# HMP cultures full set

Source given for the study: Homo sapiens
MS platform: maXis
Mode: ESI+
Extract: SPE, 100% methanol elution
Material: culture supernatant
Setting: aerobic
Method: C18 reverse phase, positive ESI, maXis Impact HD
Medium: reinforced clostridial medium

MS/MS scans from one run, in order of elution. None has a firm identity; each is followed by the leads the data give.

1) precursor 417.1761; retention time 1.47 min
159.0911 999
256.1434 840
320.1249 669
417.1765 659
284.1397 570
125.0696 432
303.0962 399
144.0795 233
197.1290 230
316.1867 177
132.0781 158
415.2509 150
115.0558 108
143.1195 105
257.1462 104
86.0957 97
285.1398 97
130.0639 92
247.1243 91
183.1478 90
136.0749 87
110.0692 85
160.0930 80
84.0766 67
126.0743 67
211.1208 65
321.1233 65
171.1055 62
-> Peaks explained: 303.0962 C15H15N2O5+, 256.1434 C15H18N3O+, 197.1290 C10H17N2O2+, 159.0911 C10H11N2+, 144.0795 C10H10N+, 125.0696 C6H9N2O+. [M+H]+ of C20H24N4O6; probably O=C(O)CC(NC(=O)C(Cc1c[nH]c2ccccc12)NC(=O)C1CCCN1)C(=O)O or a near isomer.
Ranked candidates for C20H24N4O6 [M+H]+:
  O=C(O)CC(NC(=O)C(Cc1c[nH]c2ccccc12)NC(=O)C1CCCN1)C(=O)O, p=77%
  other, p=23%

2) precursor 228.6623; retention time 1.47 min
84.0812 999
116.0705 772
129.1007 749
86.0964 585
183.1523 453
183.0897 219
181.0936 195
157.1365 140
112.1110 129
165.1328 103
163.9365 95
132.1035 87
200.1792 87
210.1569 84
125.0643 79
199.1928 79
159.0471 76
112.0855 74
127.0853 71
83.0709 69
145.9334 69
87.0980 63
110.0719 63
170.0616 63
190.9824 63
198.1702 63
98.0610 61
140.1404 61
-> Unknown.

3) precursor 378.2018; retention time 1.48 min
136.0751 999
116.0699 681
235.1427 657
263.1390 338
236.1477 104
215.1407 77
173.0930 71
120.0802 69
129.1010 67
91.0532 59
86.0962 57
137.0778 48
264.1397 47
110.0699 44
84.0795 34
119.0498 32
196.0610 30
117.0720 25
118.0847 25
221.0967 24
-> Tentatively Tyr-Val-Pro, CC(C)C(NC(=O)C(N)Cc1ccc(O)cc1)C(=O)N1CCCC1C(=O)O or a related isomer (C19H27N3O5, [M+H]+). Class: Carboxylic acids and derivatives.
Ranked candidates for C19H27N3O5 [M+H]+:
  Tyr-Val-Pro, CC(C)C(NC(=O)C(N)Cc1ccc(O)cc1)C(=O)N1CCCC1C(=O)O, p=69%
  Val-Tyr-Pro, CC(C)C(N)C(=O)NC(Cc1ccc(O)cc1)C(=O)N1CCCC1C(=O)O, p=12%
  other, p=19%

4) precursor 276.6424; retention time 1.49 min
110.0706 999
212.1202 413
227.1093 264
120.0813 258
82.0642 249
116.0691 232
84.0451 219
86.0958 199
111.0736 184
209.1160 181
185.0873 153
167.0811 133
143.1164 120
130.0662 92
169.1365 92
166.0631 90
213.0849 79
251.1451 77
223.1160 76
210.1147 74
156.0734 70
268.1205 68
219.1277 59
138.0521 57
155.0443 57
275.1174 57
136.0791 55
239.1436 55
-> Unknown.

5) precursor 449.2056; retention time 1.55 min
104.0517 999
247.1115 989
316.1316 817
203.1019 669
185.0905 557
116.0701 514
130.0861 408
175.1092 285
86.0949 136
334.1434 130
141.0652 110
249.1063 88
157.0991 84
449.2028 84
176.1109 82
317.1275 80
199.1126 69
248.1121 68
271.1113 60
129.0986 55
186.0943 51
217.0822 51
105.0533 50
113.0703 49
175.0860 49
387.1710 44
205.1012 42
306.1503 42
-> [M+H]+ of C18H32N4O7S; probably CSCCC(NC(=O)C(NC(=O)C(N)C(C)O)C(C)O)C(=O)N1CCCC1C(=O)O or a near isomer. Class: Carboxylic acids and derivatives.
Ranked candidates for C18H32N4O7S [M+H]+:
  CSCCC(NC(=O)C(NC(=O)C(N)C(C)O)C(C)O)C(=O)N1CCCC1C(=O)O, p=77%
  other, p=23%

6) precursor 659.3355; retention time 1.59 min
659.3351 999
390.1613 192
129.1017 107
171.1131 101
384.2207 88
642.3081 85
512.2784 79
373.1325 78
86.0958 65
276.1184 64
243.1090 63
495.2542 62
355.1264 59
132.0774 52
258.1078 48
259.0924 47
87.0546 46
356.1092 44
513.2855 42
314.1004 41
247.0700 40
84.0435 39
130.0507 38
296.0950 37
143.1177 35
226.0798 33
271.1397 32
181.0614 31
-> Precursor loses NH3 to 642.3081. C27H47N8O11+; most likely C27H46N8O11 as [M+H]+. No structure assigned. Class: Polypeptides. This scan alone may not settle the call.

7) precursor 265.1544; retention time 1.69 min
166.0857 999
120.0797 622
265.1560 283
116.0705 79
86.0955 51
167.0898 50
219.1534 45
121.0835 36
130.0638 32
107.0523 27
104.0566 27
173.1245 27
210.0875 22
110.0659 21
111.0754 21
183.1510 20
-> Assigned ions: 166.0857 C9H12NO2+, 116.0705 C5H10NO2+. Tentatively 2-(5-aminopentanoylamino)-3-phenylpropanoic acid, NCCCCC(=O)NC(Cc1ccccc1)C(=O)O or a related isomer (C14H20N2O3, [M+H]+). Class: Carboxylic acids and derivatives.
Ranked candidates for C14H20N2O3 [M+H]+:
  2-(5-aminopentanoylamino)-3-phenylpropanoic acid, NCCCCC(=O)NC(Cc1ccccc1)C(=O)O, p=23%
  2-(4-aminopentanoylamino)-3-phenylpropanoic acid, CC(N)CCC(=O)NC(Cc1ccccc1)C(=O)O, p=11%
  2-[(4-amino-2-methylbutanoyl)amino]-3-phenylpropanoic acid, CC(CCN)C(=O)NC(Cc1ccccc1)C(=O)O, p=4%
  other, p=62%

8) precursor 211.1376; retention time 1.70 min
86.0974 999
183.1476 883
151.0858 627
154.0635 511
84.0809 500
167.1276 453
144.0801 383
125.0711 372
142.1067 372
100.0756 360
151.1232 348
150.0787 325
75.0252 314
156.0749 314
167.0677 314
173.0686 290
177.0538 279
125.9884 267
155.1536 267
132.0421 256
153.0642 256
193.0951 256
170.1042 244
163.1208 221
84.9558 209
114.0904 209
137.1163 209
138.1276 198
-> Low-mass fragments fit 138.1276 C9H16N+.

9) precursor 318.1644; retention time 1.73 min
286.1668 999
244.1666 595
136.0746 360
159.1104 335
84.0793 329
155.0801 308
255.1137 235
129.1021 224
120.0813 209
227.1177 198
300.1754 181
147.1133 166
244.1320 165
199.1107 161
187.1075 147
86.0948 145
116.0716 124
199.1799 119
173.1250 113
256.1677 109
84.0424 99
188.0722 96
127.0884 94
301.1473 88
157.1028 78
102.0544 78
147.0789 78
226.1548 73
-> Tentative composition C13H24N3O6+. This scan alone may not settle the call.

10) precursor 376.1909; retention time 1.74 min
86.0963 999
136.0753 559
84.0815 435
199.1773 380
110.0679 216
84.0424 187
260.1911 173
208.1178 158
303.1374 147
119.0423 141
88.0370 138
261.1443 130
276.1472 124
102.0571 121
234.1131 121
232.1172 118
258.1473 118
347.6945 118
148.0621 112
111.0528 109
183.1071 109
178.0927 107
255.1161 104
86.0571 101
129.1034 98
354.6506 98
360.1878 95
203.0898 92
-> Low-mass fragments fit 86.0963 C5H12N+, 84.0815 C5H10N+. Possible markers: 86.0963 (leucine or isoleucine immonium), 84.0815 (lysine or pipecolate immonium).

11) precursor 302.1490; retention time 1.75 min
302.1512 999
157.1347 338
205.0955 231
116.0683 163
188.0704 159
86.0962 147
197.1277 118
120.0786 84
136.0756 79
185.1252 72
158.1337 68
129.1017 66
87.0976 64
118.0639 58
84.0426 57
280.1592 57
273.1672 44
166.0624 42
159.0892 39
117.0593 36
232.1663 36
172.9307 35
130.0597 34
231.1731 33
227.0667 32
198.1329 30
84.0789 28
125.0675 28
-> C16H20N3O3+; most likely C16H19N3O3 as [M+H]+. No structure assigned. This scan alone may not settle the call.
Ranked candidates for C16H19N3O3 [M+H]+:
  prolyltryptophan, O=C(O)C(Cc1c[nH]c2ccccc12)NC(=O)C1CCCN1, p=14%
  other, p=86%

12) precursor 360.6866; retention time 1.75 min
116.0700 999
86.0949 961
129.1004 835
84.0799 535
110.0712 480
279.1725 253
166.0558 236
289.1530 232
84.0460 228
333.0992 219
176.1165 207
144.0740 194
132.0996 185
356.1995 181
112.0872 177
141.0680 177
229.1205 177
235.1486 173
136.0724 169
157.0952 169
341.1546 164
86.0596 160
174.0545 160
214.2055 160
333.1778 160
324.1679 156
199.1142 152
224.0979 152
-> Low-mass fragments fit 116.0700 C5H10NO2+, 86.0949 C5H12N+, 86.0596 C4H8NO+, 84.0799 C5H10N+. Possible markers: 86.0949 (leucine or isoleucine immonium), 84.0799 (lysine or pipecolate immonium).

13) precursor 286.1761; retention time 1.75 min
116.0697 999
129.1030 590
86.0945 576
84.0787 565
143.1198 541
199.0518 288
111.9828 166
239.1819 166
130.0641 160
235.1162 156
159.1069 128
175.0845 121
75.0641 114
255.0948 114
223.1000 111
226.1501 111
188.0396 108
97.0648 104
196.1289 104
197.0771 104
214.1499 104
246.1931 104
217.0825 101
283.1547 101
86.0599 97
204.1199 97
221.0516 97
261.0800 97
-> Peaks explained: 196.1289 C6H18N3O4+, 130.0641 C9H8N+, 116.0697 C5H10NO2+, 97.0648 C6H9O+. C13H24N3O4+; most likely C13H23N3O4 as [M+H]+. No structure assigned. Much of the strong signal is not assigned to this ion.

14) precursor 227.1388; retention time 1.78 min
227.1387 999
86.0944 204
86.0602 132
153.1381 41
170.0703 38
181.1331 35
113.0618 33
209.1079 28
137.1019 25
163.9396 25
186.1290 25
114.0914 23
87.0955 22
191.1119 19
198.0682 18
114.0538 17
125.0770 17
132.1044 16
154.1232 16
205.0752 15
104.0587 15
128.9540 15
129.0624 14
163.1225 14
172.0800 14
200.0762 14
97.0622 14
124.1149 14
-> Precursor loses CH2O2 to 181.1331, C2H2O3 to 153.1381. Main product ions: 181.1331 C10H17N2O+, 154.1232 C9H16NO+, 153.1381 C9H17N2+, 114.0914 C6H12NO+, 114.0538 C5H8NO2+, 86.0602 C4H8NO+. C11H19N2O3+; most likely C11H18N2O3 as [M+H]+. No structure assigned.

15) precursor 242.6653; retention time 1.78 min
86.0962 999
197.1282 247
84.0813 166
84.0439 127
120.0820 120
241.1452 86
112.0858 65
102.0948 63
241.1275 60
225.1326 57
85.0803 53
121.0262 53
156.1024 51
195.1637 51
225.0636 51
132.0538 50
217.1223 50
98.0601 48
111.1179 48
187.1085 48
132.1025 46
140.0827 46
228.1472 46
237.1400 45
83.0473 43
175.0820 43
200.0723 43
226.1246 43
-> Not annotated.

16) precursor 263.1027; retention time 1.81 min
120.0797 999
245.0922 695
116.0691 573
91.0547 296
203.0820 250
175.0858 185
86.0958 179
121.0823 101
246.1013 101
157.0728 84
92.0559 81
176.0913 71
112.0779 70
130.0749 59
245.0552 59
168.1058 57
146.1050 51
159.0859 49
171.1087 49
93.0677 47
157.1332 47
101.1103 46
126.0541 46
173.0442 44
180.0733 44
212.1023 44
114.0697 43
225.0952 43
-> Precursor loses H2O to 245.0922, C2H4O2 to 203.0820. Tentatively O=C(O)CC1NC(=O)C(Cc2ccccc2)NC1=O or a related isomer (C13H14N2O4, [M+H]+). Class: Carboxylic acids and derivatives.
Ranked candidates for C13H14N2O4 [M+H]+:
  O=C(O)CC1NC(=O)C(Cc2ccccc2)NC1=O, p=61%
  6-amino-3-benzyl-1,4-oxazocane-2,5,8-trione, NC1CC(=O)OC(=O)C(Cc2ccccc2)NC1=O, p=6%
  other, p=33%

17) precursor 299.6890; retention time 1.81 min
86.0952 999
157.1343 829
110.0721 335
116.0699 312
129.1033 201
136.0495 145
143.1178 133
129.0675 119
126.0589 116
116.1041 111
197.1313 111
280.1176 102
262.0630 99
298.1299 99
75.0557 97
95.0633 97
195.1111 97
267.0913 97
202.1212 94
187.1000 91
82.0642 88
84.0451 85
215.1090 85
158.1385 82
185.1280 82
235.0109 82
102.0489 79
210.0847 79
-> Low-mass fragments fit 86.0952 C5H12N+, 84.0451 C4H6NO+, 75.0557 C2H7N2O+. Possible markers: 86.0952 (leucine or isoleucine immonium).

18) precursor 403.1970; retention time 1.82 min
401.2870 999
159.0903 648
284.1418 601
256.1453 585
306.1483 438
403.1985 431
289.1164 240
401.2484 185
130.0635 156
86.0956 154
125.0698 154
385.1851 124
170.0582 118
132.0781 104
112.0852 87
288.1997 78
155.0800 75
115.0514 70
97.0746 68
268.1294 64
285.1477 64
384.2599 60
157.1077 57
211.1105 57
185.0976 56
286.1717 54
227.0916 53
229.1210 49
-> Precursor loses H2O to 385.1851. Composition C20H27N4O5+; not identified further. Class: Carboxylic acids and derivatives.

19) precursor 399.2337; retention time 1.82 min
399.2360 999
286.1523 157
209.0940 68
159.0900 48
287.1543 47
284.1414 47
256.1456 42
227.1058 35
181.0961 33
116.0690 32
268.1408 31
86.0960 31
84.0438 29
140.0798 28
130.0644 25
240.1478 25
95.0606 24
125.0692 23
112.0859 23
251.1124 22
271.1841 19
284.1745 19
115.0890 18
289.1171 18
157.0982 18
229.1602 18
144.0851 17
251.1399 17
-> C17H31N6O5+; most likely C17H30N6O5 as [M+H]+. No structure assigned.
